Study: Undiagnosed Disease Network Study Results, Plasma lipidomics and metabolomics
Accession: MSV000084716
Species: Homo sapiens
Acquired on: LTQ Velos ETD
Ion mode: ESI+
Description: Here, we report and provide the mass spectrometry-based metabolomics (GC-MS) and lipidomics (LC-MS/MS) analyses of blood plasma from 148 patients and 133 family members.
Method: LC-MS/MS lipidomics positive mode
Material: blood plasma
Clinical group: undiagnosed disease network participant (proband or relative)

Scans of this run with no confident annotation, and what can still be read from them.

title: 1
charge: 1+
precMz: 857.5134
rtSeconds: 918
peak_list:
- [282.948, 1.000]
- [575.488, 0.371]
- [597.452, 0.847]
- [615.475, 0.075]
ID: C43H79NaO13P+; most likely C43H79O13P as [M+Na]+. No structure assigned. A better scan would help confirm this.
Assigned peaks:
282.948 = C6H4O11P+
575.488 = C33H67O7+

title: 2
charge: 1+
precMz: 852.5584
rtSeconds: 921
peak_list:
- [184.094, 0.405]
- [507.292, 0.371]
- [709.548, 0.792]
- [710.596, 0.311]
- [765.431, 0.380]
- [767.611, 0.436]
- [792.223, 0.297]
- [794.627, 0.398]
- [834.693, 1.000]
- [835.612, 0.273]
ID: Ion formula probably C43H83NO13P+. This ion alone may not settle the call.

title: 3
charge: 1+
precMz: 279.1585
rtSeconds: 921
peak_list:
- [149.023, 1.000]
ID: C16H23O4+; most likely C16H22O4 as [M+H]+. No structure assigned.
Chance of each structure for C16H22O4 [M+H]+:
Diisobutyl phthalate, CC(C)COC(=O)c1ccccc1C(=O)OCC(C)C 0.29
Dibutyl phthalate, CCCCOC(=O)c1ccccc1C(=O)OCCCC 0.09
Octyl hydrogen phthalate, CCCCCCCCOC(=O)c1ccccc1C(=O)O 0.06
MEHP, CCCCC(CC)COC(=O)c1ccccc1C(=O)O 0.06
something else 0.50
Assigned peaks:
149.023 = C8H5O3+ loss of C8H18O

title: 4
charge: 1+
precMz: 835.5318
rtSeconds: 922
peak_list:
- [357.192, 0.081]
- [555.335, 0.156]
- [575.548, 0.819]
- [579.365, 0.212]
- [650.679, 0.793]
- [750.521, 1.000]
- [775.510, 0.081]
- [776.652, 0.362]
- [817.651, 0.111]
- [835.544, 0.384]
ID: Ion formula probably C43H80O13P+. A better scan would help confirm this.

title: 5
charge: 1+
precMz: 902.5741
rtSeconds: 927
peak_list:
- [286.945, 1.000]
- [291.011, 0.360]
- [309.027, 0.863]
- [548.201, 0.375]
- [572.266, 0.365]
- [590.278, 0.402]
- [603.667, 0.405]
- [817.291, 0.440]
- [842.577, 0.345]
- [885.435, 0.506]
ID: Ion formula probably C47H85NO13P+. This ion alone may not settle the call.

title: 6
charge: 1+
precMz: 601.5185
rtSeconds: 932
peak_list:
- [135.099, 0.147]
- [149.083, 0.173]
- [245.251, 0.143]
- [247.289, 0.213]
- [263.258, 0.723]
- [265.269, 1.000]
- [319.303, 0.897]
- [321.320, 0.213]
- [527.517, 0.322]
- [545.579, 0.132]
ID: Ion formula probably C39H69O4+. A better scan would help confirm this. Much of the strong signal is not assigned to this ion.

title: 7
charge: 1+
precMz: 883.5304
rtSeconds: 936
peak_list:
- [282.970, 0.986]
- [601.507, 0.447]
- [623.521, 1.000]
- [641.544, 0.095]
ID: Ion formula probably C47H80O13P+. A better scan would help confirm this.

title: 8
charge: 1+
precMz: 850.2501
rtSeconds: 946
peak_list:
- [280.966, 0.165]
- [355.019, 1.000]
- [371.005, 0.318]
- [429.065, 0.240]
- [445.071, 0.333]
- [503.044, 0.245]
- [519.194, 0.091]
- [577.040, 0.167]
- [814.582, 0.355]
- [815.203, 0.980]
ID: Likely siloxane background ion. A better scan would help confirm this.

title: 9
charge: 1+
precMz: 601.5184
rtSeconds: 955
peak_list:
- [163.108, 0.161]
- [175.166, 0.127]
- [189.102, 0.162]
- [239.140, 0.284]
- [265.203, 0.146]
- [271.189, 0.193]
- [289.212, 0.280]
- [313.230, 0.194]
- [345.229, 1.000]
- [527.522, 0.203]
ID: Composition C39H69O4+; not identified further. A better scan would help confirm this. Much of the strong signal is not assigned to this ion.

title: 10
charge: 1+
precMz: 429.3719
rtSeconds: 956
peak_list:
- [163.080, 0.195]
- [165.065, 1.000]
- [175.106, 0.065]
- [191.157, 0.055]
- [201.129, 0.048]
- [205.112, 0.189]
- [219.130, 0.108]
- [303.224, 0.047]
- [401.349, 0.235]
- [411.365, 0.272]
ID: Composition C29H49O2+; not identified further. A better scan would help confirm this. Much of the strong signal is not assigned to this ion.

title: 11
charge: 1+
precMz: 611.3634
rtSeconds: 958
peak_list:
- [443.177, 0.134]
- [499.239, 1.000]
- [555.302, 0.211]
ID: Ion formula probably C40H52O3P+.
Chance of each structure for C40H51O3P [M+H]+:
CC(C)(C)c1ccc(OP(Oc2ccc(-c3ccccc3)cc2)Oc2ccc(C(C)(C)C)cc2C(C)(C)C)c(C(C)(C)C)c1 (in silico) 0.10
something else 0.90
Assigned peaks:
443.177 = C28H28O3P+ loss of C12H24
499.239 = C32H36O3P+ loss of C8H16
555.302 = C36H44O3P+ loss of C4H8

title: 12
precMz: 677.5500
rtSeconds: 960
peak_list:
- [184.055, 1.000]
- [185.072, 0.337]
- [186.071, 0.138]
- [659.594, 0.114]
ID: Ion formula probably C37H76N2O6P+. The selected precursor is its M+2 isotope peak.

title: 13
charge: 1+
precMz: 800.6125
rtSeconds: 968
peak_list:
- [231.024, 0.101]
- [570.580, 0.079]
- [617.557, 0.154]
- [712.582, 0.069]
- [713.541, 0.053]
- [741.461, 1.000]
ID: Ion formula probably C45H87NO8P+. A better scan would help confirm this. Much of the strong signal is not assigned to this ion.

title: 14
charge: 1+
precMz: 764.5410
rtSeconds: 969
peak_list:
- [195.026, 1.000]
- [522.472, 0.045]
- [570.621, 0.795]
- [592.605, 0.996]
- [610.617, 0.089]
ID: Ion formula probably C40H79NO10P+. A better scan would help confirm this.

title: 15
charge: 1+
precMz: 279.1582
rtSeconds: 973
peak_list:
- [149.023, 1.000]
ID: C16H23O4+; most likely C16H22O4 as [M+H]+. No structure assigned.
Chance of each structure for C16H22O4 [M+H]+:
Dibutyl phthalate, CCCCOC(=O)c1ccccc1C(=O)OCCCC 0.27
Diisobutyl phthalate, CC(C)COC(=O)c1ccccc1C(=O)OCC(C)C 0.07
Octyl hydrogen phthalate, CCCCCCCCOC(=O)c1ccccc1C(=O)O 0.06
something else 0.60
Assigned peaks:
149.023 = C8H5O3+ loss of C8H18O

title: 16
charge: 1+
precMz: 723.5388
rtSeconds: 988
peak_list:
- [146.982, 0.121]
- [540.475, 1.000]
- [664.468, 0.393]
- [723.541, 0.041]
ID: A weak lead: SM 34:2;O2, C39H77N2O6P, [M+Na]+.
Assigned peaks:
146.982 = C2H5NaO4P+
540.475 = C34H63NNaO2+ loss of C5H14NO4P
664.468 = C36H68NNaO6P+ loss of C3H9N
723.541 = C39H77N2NaO6P+ precursor

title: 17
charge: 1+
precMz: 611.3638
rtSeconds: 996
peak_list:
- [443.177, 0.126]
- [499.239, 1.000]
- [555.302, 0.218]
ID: Ion formula probably C40H52O3P+.
Chance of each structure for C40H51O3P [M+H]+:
CC(C)(C)c1ccc(OP(Oc2ccc(-c3ccccc3)cc2)Oc2ccc(C(C)(C)C)cc2C(C)(C)C)c(C(C)(C)C)c1 (in silico) 0.10
something else 0.90
Assigned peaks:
443.177 = C28H28O3P+ loss of C12H24
499.239 = C32H36O3P+ loss of C8H16
555.302 = C36H44O3P+ loss of C4H8

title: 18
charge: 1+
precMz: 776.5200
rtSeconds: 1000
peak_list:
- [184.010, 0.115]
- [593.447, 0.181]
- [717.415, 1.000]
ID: Composition C42H76NNaO8P+; not identified further. A better scan would help confirm this. Much of the strong signal is not assigned to this ion.

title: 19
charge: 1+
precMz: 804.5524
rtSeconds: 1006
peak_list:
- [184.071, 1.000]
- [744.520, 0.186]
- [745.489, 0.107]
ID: Ion formula probably C46H79NO8P+. A better scan would help confirm this.

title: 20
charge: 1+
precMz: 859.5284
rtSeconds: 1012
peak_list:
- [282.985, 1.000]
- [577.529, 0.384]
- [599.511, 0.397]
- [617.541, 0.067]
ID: C43H81NaO13P+; most likely C43H81O13P as [M+Na]+. No structure assigned. A better scan would help confirm this.

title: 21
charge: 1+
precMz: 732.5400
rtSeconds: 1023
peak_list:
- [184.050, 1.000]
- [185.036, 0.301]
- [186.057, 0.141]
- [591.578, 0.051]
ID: Ion formula probably C40H77NO8P+. The selected precursor is its M+2 isotope peak.

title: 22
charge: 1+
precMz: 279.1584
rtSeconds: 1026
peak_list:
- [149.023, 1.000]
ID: C16H23O4+; most likely C16H22O4 as [M+H]+. No structure assigned.
Chance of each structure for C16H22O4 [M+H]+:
Dibutyl phthalate, CCCCOC(=O)c1ccccc1C(=O)OCCCC 0.27
Diisobutyl phthalate, CC(C)COC(=O)c1ccccc1C(=O)OCC(C)C 0.06
Octyl hydrogen phthalate, CCCCCCCCOC(=O)c1ccccc1C(=O)O 0.05
something else 0.62
Assigned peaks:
149.023 = C8H5O3+ loss of C8H18O

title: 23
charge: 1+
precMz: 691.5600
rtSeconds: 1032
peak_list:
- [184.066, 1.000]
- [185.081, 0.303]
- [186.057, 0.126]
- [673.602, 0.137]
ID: Likely inorganic or metal-containing ion. A better scan would help confirm this.

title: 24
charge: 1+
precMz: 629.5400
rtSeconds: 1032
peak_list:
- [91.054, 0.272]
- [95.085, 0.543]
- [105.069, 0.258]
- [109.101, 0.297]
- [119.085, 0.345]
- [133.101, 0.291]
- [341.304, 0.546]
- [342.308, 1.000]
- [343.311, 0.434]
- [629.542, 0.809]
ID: Ion formula probably C41H71O4+. The selected precursor is its M+2 isotope peak.

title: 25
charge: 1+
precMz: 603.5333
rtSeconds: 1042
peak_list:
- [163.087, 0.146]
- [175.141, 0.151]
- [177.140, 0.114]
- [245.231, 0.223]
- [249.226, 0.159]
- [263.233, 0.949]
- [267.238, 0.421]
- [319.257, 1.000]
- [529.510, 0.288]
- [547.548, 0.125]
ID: Ion formula probably C39H71O4+. Much of the strong signal is not assigned to this ion.

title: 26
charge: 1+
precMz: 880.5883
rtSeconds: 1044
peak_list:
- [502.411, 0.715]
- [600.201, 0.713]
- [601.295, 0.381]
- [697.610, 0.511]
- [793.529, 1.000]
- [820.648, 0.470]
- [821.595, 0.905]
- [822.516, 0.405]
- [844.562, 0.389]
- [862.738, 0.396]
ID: Ion formula probably C45H87NO13P+.

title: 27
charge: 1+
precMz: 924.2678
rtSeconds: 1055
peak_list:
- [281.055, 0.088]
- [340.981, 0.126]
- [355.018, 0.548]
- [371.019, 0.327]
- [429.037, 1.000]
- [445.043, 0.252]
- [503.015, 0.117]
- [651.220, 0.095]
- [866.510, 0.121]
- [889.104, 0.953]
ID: Likely siloxane background ion. A better scan would help confirm this.

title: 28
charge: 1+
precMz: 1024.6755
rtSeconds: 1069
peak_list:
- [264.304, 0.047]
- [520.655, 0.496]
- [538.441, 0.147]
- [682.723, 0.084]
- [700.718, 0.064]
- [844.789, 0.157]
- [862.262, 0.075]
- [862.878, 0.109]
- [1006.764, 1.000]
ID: Ion formula probably C52H98NO18+. A better scan would help confirm this. Much of the strong signal is not assigned to this ion.

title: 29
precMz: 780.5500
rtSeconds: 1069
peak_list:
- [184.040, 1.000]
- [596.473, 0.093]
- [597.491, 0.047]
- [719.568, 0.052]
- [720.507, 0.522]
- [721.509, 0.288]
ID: C44H79NO8P+; most likely C44H78NO8P as [M+H]+. No structure assigned.
Assigned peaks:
184.040 = C11H6NO2+
720.507 = C42H73O7P+•

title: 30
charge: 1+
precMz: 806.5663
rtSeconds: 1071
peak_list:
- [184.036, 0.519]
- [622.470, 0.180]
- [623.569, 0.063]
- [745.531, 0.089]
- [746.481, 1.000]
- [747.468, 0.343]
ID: Ion formula probably C46H81NO8P+. A better scan would help confirm this.

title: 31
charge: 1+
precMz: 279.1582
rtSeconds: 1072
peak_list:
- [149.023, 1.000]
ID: C16H23O4+; most likely C16H22O4 as [M+H]+. No structure assigned. Class: Benzene and substituted derivatives. A better scan would help confirm this.
Chance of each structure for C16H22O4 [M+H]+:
Dibutyl phthalate, CCCCOC(=O)c1ccccc1C(=O)OCCCC 0.25
Diisobutyl phthalate, CC(C)COC(=O)c1ccccc1C(=O)OCC(C)C 0.07
Octyl hydrogen phthalate, CCCCCCCCOC(=O)c1ccccc1C(=O)O 0.06
something else 0.62
Assigned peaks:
149.023 = C8H5O3+ loss of C8H18O

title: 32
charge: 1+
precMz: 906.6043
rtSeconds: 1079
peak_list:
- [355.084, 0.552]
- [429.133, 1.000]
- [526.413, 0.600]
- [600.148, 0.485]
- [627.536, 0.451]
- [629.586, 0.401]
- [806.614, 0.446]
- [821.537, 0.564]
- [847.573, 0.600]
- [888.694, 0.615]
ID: Ion formula probably C47H89NO13P+. This ion alone may not settle the call.

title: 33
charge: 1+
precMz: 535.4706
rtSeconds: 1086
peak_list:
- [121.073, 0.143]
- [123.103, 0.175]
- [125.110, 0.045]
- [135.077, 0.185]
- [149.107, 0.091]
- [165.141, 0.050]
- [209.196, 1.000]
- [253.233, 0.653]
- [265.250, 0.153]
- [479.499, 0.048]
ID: Composition C34H63O4+; not identified further. A better scan would help confirm this. Much of the strong signal is not assigned to this ion.

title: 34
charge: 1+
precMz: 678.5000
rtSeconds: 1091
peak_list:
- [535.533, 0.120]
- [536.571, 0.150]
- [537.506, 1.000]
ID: Likely inorganic or metal-containing ion. A better scan would help confirm this.
